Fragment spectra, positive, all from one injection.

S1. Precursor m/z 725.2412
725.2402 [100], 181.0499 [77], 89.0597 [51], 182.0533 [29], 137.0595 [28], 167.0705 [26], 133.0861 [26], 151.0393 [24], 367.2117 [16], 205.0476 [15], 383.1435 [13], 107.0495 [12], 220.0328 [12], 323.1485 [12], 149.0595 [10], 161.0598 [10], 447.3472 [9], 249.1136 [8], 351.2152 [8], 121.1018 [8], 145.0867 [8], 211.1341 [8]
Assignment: By mass alone: 145.0867 C7H13O3+, 89.0597 C4H9O2+. Often a marker: 89.0597 (polyethylene glycol unit); isomers are possible. It comes off at 151 s.

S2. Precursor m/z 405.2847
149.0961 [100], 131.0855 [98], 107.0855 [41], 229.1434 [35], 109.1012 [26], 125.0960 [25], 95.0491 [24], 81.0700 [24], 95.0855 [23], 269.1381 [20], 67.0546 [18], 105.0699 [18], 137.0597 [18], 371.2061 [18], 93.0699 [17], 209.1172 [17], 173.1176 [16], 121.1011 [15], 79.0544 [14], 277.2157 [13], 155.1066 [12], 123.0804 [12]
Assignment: Ion C21H41O7+, likely [M+H]+ of C21H40O7; structure open. (p = 0.82). It comes off at 171 s.
Fragment ions: m/z 277.2157 C18H29O2+ (C3H12O5 lost) | m/z 229.1434 C12H21O4+ (C9H20O3 lost) | m/z 209.1172 C12H17O3+ (C9H24O4 lost) | m/z 173.1176 C9H17O3+ | m/z 155.1066 C9H15O2+ | m/z 149.0961 C10H13O+ | m/z 137.0597 C8H9O2+ | m/z 131.0855 C10H11+ | m/z 125.0960 C8H13O+ | m/z 109.1012 C8H13+ | m/z 107.0855 C8H11+ | m/z 105.0699 C8H9+ | m/z 95.0855 C7H11+ | m/z 95.0491 C6H7O+ | m/z 93.0699 C7H9+ | m/z 81.0700 C6H9+ | m/z 79.0544 C6H7+ | m/z 67.0546 C5H7+

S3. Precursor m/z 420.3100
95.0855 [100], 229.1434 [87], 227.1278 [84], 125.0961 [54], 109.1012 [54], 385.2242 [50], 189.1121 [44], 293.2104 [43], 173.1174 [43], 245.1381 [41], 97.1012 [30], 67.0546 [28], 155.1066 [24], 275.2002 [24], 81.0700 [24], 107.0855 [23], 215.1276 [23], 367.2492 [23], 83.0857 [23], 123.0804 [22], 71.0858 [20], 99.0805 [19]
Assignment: Tentative formulas, best first: C25H42NO4+ 0.58. Under C25H42NO4+: assigned ions: 293.2104 C18H29O3+, 275.2002 C18H27O2+, 229.1434 C12H21O4+, 227.1278 C12H19O4+, 215.1276 C11H19O4+, 189.1121 C9H17O4+, 173.1174 C9H17O3+, 155.1066 C9H15O2+, 125.0961 C8H13O+, 109.1012 C8H13+, 107.0855 C8H11+, 99.0805 C6H11O+, 97.1012 C7H13+, 95.0855 C7H11+, 83.0857 C6H11+, 81.0700 C6H9+, 71.0858 C5H11+, 67.0546 C5H7+. It comes off at 182 s.

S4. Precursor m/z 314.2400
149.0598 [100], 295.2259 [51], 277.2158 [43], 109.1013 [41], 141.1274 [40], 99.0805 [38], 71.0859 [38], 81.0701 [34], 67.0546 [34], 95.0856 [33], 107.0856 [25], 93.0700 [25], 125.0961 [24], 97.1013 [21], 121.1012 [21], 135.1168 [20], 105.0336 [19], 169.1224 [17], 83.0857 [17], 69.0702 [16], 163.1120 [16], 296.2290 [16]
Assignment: Tentative composition C18H33O4+. What was isolated is the M+1 isotope of that ion. (p = 0.82). It comes off at 193 s.

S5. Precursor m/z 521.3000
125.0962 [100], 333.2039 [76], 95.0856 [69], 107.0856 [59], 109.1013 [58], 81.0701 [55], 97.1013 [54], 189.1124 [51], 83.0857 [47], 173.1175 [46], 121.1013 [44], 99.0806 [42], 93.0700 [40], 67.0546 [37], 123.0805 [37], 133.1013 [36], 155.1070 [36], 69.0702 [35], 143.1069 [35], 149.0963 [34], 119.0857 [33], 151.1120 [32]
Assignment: By mass alone: 133.1013 C10H13+, 119.0857 C9H11+, 109.1013 C8H13+, 107.0856 C8H11+, 97.1013 C7H13+, 95.0856 C7H11+, 93.0700 C7H9+, 83.0857 C6H11+, 81.0701 C6H9+, 69.0702 C5H9+, 67.0546 C5H7+. Tentative formulas, best first: C29H46O6P+ 0.15; C31H41N2O5+ 0.13. It comes off at 226 s.

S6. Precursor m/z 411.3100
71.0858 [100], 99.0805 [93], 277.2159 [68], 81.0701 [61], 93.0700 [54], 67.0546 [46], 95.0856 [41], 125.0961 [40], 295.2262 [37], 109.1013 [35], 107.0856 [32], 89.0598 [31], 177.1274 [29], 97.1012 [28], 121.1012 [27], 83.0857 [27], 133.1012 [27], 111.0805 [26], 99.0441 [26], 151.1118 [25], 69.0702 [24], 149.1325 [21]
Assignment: Tentative formulas, best first: C24H43O5+ 0.81. The first would be C24H42O5 as [M+H]+. Under C24H43O5+: fragment formulas: 295.2262 C18H31O3+, 277.2159 C18H29O2+, 177.1274 C12H17O+, 151.1118 C10H15O+, 149.1325 C11H17+, 133.1012 C10H13+, 125.0961 C8H13O+, 111.0805 C7H11O+, 109.1013 C8H13+, 107.0856 C8H11+, 99.0805 C6H11O+, 99.0441 C5H7O2+, 97.1012 C7H13+, 95.0856 C7H11+, 93.0700 C7H9+, 83.0857 C6H11+, 81.0701 C6H9+, 71.0858 C5H11+, 69.0702 C5H9+, 67.0546 C5H7+. It comes off at 243 s.

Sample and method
Organism: Homo sapiens
Instrument: Q Exactive
Study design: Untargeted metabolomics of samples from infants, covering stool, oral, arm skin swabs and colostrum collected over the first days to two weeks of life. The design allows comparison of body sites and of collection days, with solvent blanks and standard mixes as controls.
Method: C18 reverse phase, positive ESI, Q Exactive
Material: arm skin swab
Time: day 5
Extract: ethanol-water (9:1)
MassIVE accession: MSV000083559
